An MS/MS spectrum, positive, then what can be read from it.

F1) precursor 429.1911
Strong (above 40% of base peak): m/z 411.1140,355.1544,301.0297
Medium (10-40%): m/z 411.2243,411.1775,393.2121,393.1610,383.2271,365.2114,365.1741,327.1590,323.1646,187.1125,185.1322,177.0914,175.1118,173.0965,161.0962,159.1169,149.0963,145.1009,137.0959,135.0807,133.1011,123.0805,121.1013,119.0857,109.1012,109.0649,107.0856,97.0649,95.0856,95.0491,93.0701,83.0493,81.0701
Ion formula probably C24H29O7+. Another ion of the same compound would help confirm this. Elutes at 8.0 min.
Peaks:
  365.1741 C23H25O4+ (loss of CH2O2 + H2O)
  355.1544 C21H23O5+ (loss of C3H6O2)
  327.1590 C20H23O4+
  323.1646 C21H23O3+
  187.1125 C13H15O+
  185.1322 C14H17+
  177.0914 C11H13O2+
  175.1118 C12H15O+
  173.0965 C12H13O+
  161.0962 C11H13O+
  159.1169 C12H15+
  149.0963 C10H13O+
  145.1009 C11H13+
  137.0959 C9H13O+
  135.0807 C9H11O+
  133.1011 C10H13+
  119.0857 C9H11+
  109.1012 C8H13+
  109.0649 C7H9O+
  107.0856 C8H11+
  97.0649 C6H9O+
  95.0856 C7H11+
  95.0491 C6H7O+
  93.0701 C7H9+
  83.0493 C5H7O+
  81.0701 C6H9+

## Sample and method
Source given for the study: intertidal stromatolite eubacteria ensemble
MS platform: Q Exactive
Preparation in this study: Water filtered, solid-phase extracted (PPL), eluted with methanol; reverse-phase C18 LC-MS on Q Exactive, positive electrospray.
Setting: stromatolite barrage pool
Method: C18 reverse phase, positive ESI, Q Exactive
Material: pool water (dissolved organic matter)
Site: S4
Title: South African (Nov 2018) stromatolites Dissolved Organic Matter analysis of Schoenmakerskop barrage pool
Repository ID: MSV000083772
